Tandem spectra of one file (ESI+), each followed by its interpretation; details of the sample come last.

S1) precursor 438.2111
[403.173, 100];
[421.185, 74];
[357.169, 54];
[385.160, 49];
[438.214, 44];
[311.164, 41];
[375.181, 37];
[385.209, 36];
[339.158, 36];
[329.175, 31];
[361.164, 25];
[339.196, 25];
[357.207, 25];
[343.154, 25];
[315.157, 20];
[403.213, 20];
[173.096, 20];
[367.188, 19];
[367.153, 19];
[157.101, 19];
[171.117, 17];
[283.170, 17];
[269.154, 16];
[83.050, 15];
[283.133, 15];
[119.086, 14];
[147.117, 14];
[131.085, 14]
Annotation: Ion C22H32NO8+, likely [M+NH4]+ of C22H28O8; structure open. Estimated probability 0.96. Eluted at 391 s.
Fragment ions: m/z 83.050 C5H7O+; m/z 119.086 C9H11+; m/z 131.085 C10H11+; m/z 147.117 C11H15+; m/z 157.101 C12H13+; m/z 171.117 C13H15+; m/z 173.096 C12H13O+; m/z 269.154 C18H21O2+; m/z 283.170 C19H23O2+; m/z 311.164 C20H23O3+; m/z 329.175 C20H25O4+; m/z 343.154 C20H23O5+ loss of C2H9NO3; m/z 357.169 C21H25O5+ loss of CH7NO3; m/z 361.164 C20H25O6+ loss of C2H7NO2; m/z 375.181 C21H27O6+ loss of CH5NO2; m/z 421.185 C22H29O8+ loss of NH3; m/z 438.214 C22H32NO8+ (precursor)

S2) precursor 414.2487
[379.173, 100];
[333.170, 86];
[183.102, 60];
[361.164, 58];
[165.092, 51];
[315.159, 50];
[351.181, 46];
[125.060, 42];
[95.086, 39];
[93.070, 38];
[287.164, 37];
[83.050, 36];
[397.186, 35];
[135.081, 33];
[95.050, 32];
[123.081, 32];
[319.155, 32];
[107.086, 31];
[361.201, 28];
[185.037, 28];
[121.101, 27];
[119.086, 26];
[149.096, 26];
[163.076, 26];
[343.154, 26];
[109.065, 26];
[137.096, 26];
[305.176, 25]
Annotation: The ion is C21H36NO7+. Estimated probability 0.95. Eluted at 419 s.
Fragment ions: m/z 83.050 C5H7O+; m/z 93.070 C7H9+; m/z 95.050 C6H7O+; m/z 95.086 C7H11+; m/z 107.086 C8H11+; m/z 109.065 C7H9O+; m/z 119.086 C9H11+; m/z 121.101 C9H13+; m/z 123.081 C8H11O+; m/z 125.060 C7H9O2+; m/z 135.081 C9H11O+; m/z 137.096 C9H13O+; m/z 149.096 C10H13O+; m/z 163.076 C10H11O2+; m/z 165.092 C10H13O2+; m/z 183.102 C10H15O3+; m/z 287.164 C18H23O3+; m/z 305.176 C18H25O4+; m/z 315.159 C19H23O4+ loss of C2H13NO3; m/z 319.155 C18H23O5+ loss of C3H13NO2; m/z 333.170 C19H25O5+ loss of C2H11NO2; m/z 351.181 C19H27O6+ loss of C2H9NO; m/z 361.201 C21H29O5+ loss of 2 H2O + NH3

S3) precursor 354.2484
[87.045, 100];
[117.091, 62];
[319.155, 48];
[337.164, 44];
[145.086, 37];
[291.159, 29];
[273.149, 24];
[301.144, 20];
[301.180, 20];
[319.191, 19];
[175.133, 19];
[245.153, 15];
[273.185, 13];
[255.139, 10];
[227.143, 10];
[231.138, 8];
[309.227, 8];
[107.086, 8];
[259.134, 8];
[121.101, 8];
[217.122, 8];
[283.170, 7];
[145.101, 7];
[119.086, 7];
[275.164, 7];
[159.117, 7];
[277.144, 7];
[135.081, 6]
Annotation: Ion C16H36NO7+, likely [M+NH4]+ of C16H32O7; structure open. Eluted at 411 s.

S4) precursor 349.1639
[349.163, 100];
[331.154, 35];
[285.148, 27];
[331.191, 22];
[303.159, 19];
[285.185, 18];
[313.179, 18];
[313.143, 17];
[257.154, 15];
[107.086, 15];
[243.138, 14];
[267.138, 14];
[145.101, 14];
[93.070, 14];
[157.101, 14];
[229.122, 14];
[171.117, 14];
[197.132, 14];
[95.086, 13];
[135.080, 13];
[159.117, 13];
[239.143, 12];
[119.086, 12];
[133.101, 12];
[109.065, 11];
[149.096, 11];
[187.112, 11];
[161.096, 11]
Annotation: Mass differences fit H2O to 331.154, 2 H2O to 313.143, CH2O2 to 303.159, CH2O2 + H2O to 285.148. By mass alone: 171.117 C13H15+, 161.096 C11H13O+, 159.117 C12H15+, 157.101 C12H13+, 149.096 C10H13O+, 145.101 C11H13+, 135.080 C9H11O+, 133.101 C10H13+, 119.086 C9H11+, 109.065 C7H9O+, 107.086 C8H11+, 95.086 C7H11+, 93.070 C7H9+. No formula scored well. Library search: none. Eluted at 390 s.

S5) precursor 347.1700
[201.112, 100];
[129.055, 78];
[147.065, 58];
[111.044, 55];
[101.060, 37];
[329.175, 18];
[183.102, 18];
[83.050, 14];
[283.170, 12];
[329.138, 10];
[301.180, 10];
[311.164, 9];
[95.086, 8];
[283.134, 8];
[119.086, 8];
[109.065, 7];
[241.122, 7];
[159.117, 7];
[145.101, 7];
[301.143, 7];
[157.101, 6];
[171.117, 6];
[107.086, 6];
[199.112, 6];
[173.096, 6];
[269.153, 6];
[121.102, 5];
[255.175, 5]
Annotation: Ion C16H27O8+, likely [M+H]+ of C16H26O8; structure open. Estimated probability 0.87. Eluted at 396 s.
Structure candidates for C16H26O8 [M+H]+, most likely first: 6-[4-(5-carboxypentanoyloxy)butoxy]-6-oxohexanoic acid, O=C(O)CCCCC(=O)OCCCCOC(=O)CCCCC(=O)O (0.46); 6-[3-(5-carboxypentanoyloxy)butoxy]-6-oxohexanoic acid, CC(CCOC(=O)CCCCC(=O)O)OC(=O)CCCCC(=O)O (0.15); CC(COC(=O)CCCCC(=O)O)COC(=O)CCCCC(=O)O (0.05); none of these (0.34)
Fragment ions: m/z 83.050 C5H7O+; m/z 95.086 C7H11+; m/z 101.060 C5H9O2+; m/z 107.086 C8H11+; m/z 109.065 C7H9O+; m/z 111.044 C6H7O2+; m/z 119.086 C9H11+; m/z 121.102 C9H13+; m/z 129.055 C6H9O3+; m/z 145.101 C11H13+; m/z 147.065 C6H11O4+; m/z 157.101 C12H13+; m/z 159.117 C12H15+; m/z 171.117 C13H15+; m/z 173.096 C12H13O+; m/z 183.102 C10H15O3+; m/z 199.112 C14H15O+; m/z 201.112 C10H17O4+

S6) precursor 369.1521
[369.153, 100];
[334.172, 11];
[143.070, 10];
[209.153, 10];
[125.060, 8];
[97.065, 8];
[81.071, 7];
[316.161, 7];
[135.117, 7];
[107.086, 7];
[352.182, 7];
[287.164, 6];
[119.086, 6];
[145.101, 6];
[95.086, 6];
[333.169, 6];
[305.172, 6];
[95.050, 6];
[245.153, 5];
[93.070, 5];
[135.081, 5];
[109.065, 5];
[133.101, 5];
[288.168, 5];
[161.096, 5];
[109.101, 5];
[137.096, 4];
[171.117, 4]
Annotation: Ion C16H26NaO8+, likely [M+Na]+ of C16H26O8; structure open. This ion alone may not settle the call. Estimated probability 0.72. Eluted at 404 s.
Fragment ions: m/z 81.071 C6H9+; m/z 93.070 C7H9+; m/z 95.050 C6H7O+; m/z 95.086 C7H11+; m/z 97.065 C6H9O+; m/z 107.086 C8H11+; m/z 109.065 C7H9O+; m/z 109.101 C8H13+; m/z 119.086 C9H11+; m/z 125.060 C7H9O2+; m/z 133.101 C10H13+; m/z 135.081 C9H11O+; m/z 135.117 C10H15+; m/z 137.096 C9H13O+; m/z 143.070 C7H11O3+; m/z 145.101 C11H13+; m/z 161.096 C11H13O+; m/z 171.117 C13H15+; m/z 209.153 C13H21O2+; m/z 369.153 C16H26NaO8+ (precursor)

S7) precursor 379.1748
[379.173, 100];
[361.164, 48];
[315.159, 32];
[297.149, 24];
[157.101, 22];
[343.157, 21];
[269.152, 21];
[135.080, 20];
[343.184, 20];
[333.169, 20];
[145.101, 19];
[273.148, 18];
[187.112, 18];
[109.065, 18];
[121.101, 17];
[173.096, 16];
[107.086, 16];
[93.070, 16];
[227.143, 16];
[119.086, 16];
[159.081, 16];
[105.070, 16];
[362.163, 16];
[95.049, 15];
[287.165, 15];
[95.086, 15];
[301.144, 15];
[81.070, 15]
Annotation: Mass differences fit CH2O2 to 333.169, CH2O2 + H2O to 315.159. By mass alone: 157.101 C12H13+, 145.101 C11H13+, 135.080 C9H11O+, 121.101 C9H13+, 119.086 C9H11+, 109.065 C7H9O+, 107.086 C8H11+, 105.070 C8H9+, 95.086 C7H11+, 95.049 C6H7O+, 93.070 C7H9+, 81.070 C6H9+. No formula scored well. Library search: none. Eluted at 403 s.

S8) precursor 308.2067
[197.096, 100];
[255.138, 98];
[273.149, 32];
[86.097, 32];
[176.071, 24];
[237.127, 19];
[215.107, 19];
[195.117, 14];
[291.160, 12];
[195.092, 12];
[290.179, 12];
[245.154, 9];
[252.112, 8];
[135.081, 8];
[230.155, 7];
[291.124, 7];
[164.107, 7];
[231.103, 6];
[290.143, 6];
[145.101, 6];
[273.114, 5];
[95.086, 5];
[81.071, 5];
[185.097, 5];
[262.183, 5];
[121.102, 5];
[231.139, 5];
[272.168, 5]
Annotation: By mass alone: 86.097 C5H12N+. Possible markers: 86.097 (leucine or isoleucine immonium). No formula scored well. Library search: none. Eluted at 398 s.

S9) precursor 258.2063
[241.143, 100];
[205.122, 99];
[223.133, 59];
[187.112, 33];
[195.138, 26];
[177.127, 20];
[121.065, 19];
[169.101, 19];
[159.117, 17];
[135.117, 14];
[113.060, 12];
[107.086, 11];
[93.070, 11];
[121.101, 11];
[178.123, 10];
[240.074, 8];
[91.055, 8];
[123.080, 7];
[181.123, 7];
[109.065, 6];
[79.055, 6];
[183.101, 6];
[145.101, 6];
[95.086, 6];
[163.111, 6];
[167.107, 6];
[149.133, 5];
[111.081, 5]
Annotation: Ion C14H28NO3+, likely [M+NH4]+ of C14H24O3; structure open. Much of the strong signal is not assigned to this ion. Eluted at 402 s.

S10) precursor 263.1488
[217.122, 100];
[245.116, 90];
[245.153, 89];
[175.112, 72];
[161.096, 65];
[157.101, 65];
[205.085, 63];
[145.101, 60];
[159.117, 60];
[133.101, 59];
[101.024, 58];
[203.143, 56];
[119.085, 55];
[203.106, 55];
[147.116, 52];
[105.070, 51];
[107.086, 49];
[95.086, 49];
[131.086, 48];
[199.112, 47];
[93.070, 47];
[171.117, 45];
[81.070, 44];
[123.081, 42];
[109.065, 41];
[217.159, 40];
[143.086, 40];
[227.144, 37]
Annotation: Tentative composition C12H23O6+. A better scan would help confirm this. Eluted at 399 s.

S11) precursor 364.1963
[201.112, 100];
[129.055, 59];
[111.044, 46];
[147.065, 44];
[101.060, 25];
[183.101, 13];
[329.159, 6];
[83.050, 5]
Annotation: [M+NH4]+ of C16H26O8; best candidate, uncertain: 6-[4-(5-carboxypentanoyloxy)butoxy]-6-oxohexanoic acid, O=C(O)CCCCC(=O)OCCCCOC(=O)CCCCC(=O)O. Class: Carboxylic acids and derivatives. Estimated probability 0.63. Eluted at 392 s.
Structure candidates for C16H26O8 [M+NH4]+, most likely first: 6-[4-(5-carboxypentanoyloxy)butoxy]-6-oxohexanoic acid, O=C(O)CCCCC(=O)OCCCCOC(=O)CCCCC(=O)O (0.63); 6-[3-(5-carboxypentanoyloxy)butoxy]-6-oxohexanoic acid, CC(CCOC(=O)CCCCC(=O)O)OC(=O)CCCCC(=O)O (0.15); none of these (0.22)
Fragment ions: m/z 83.050 C5H7O+; m/z 101.060 C5H9O2+; m/z 111.044 C6H7O2+; m/z 129.055 C6H9O3+; m/z 147.065 C6H11O4+; m/z 183.101 C10H15O3+; m/z 201.112 C10H17O4+; m/z 329.159 C16H25O7+ loss of H2O + NH3

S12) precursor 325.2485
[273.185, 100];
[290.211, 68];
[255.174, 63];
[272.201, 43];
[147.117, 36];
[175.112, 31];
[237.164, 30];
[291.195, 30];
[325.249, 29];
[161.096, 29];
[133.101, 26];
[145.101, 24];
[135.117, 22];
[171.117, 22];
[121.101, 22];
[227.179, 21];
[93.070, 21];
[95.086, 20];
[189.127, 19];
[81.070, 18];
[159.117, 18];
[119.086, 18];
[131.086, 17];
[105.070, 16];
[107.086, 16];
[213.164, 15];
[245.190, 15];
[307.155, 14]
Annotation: Ion C18H33N2O3+, likely [M+H]+ of C18H32N2O3; structure open. A better scan would help confirm this. Estimated probability 0.83. Eluted at 417 s.
Fragment ions: m/z 81.070 C6H9+; m/z 93.070 C7H9+; m/z 95.086 C7H11+; m/z 105.070 C8H9+; m/z 107.086 C8H11+; m/z 119.086 C9H11+; m/z 121.101 C9H13+; m/z 131.086 C10H11+; m/z 133.101 C10H13+; m/z 135.117 C10H15+; m/z 145.101 C11H13+; m/z 147.117 C11H15+; m/z 159.117 C12H15+; m/z 161.096 C11H13O+; m/z 171.117 C13H15+; m/z 175.112 C12H15O+; m/z 213.164 C16H21+; m/z 227.179 C17H23+ loss of CH10N2O3; m/z 245.190 C17H25O+ loss of CH8N2O2; m/z 272.201 C18H26NO+ loss of 2 H2O + NH3; m/z 290.211 C18H28NO2+ loss of H2O + NH3; m/z 325.249 C18H33N2O3+ (precursor)

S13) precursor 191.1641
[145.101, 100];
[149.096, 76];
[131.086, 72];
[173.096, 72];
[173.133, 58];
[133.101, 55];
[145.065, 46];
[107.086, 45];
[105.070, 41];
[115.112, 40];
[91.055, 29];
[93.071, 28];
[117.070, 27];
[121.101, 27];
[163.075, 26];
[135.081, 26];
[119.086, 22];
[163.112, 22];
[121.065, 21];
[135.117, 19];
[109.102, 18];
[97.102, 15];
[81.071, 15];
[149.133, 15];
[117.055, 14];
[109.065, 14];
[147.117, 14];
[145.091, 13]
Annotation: Ion C10H23O3+, likely [M+H]+ of C10H22O3; structure open. Much of the strong signal is not assigned to this ion. Eluted at 414 s.

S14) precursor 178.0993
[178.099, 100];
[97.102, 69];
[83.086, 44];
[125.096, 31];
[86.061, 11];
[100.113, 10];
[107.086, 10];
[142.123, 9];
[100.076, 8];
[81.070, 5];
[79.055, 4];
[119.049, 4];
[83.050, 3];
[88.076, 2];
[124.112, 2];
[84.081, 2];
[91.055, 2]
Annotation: [M+H]+ of C8H16ClNO; best candidate, uncertain: 8-chlorooctanamide, NC(=O)CCCCCCCCl. Class: Fatty Acyls. Estimated probability 0.64. Eluted at 396 s.
Structure candidates for C8H16ClNO [M+H]+, most likely first: 8-chlorooctanamide, NC(=O)CCCCCCCCl (0.64); none of these (0.36)
Fragment ions: m/z 79.055 C6H7+ loss of C2H10ClNO; m/z 81.070 C6H9+ loss of C2H8ClNO; m/z 83.050 C5H7O+ loss of C3H10ClN; m/z 83.086 C6H11+ loss of C2H6ClNO; m/z 86.061 C4H8NO+ loss of C4H9Cl; m/z 97.102 C7H13+ loss of CH4ClNO; m/z 100.076 C5H10NO+ loss of C3H7Cl; m/z 100.113 C6H14N+ loss of C2H3ClO; m/z 142.123 C8H16NO+ loss of HCl; m/z 178.099 C8H17ClNO+ (precursor)

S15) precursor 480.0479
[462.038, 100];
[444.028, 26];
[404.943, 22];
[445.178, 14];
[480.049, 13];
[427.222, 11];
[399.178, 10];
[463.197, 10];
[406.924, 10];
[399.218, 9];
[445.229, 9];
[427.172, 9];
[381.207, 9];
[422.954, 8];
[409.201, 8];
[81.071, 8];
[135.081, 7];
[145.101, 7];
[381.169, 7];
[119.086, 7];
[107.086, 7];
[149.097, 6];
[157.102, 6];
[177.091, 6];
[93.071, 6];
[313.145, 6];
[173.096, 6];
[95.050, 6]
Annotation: Mass differences fit H2O to 462.038, 2 H2O to 444.028. By mass alone: 157.102 C12H13+, 149.097 C10H13O+, 145.101 C11H13+, 135.081 C9H11O+, 119.086 C9H11+, 107.086 C8H11+, 95.050 C6H7O+. Ranked ion formulas (unconfirmed): C24H15ClNO8+ (score 0.35, explains 37%). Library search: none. Eluted at 402 s.

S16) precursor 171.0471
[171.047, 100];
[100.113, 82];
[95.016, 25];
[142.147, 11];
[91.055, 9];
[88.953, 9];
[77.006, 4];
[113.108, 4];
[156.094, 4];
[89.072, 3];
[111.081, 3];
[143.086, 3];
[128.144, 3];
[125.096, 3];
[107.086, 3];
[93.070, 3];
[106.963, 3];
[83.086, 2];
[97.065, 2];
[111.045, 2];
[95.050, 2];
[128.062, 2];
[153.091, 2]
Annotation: By mass alone: 91.055 C7H7+. No formula scored well. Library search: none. Eluted at 396 s.

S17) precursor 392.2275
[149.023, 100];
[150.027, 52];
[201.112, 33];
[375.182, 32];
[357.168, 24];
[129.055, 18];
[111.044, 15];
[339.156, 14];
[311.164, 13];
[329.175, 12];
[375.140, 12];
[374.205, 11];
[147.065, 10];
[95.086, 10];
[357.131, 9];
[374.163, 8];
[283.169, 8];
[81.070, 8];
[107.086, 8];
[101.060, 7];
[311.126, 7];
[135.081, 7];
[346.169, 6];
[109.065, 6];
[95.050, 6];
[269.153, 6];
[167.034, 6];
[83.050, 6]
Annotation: Ion C18H34NO8+, likely [M+NH4]+ of C18H30O8; structure open. Estimated probability 0.87. Eluted at 393 s.
Fragment ions: m/z 81.070 C6H9+; m/z 83.050 C5H7O+; m/z 95.050 C6H7O+; m/z 95.086 C7H11+; m/z 101.060 C5H9O2+; m/z 107.086 C8H11+; m/z 109.065 C7H9O+; m/z 111.044 C6H7O2+; m/z 129.055 C6H9O3+; m/z 135.081 C9H11O+; m/z 147.065 C6H11O4+; m/z 149.023 C8H5O3+; m/z 167.034 C8H7O4+; m/z 201.112 C10H17O4+

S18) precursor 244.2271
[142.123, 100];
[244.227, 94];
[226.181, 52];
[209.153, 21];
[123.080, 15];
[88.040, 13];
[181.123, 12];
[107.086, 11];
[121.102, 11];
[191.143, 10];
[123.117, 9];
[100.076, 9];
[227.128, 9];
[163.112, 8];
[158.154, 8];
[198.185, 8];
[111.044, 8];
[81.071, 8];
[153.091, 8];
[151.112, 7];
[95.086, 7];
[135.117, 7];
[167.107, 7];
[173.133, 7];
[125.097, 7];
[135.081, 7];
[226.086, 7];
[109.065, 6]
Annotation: Tentative composition C14H30NO2+. Estimated probability 0.79. Eluted at 416 s.
Fragment ions: m/z 81.071 C6H9+; m/z 88.040 C3H6NO2+; m/z 95.086 C7H11+; m/z 100.076 C5H10NO+; m/z 107.086 C8H11+; m/z 109.065 C7H9O+; m/z 121.102 C9H13+; m/z 123.080 C8H11O+; m/z 123.117 C9H15+; m/z 125.097 C8H13O+; m/z 142.123 C8H16NO+; m/z 158.154 C9H20NO+ loss of C5H10O; m/z 198.185 C12H24NO+ loss of C2H6O; m/z 244.227 C14H30NO2+ (precursor)

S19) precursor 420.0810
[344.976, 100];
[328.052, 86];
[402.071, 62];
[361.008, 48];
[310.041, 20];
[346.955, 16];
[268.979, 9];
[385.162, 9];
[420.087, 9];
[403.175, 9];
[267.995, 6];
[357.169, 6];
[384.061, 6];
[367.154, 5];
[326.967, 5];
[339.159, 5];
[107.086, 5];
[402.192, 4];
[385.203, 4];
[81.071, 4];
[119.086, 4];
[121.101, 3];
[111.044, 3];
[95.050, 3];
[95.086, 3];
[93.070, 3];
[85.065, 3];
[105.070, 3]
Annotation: Mass differences fit H2O to 402.071, C3H9N to 361.008. Ranked ion formulas (unconfirmed): C16H23ClN3O4S2+ (score 0.45, explains 56%). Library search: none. Eluted at 391 s.

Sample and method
Source given for the study: environmental samples
Instrument: Q Exactive
Study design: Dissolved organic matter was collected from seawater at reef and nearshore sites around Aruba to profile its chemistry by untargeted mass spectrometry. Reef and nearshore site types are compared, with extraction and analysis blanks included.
This injection: method: C18 reverse phase, Q Exactive; extract: solid phase extraction (PPL), methanol elution; setting: reef; material: seawater dissolved organic matter; depth (m): 10
Data set: DOM samples from Aruba 2019
Tags: dissolved organic matter
Repository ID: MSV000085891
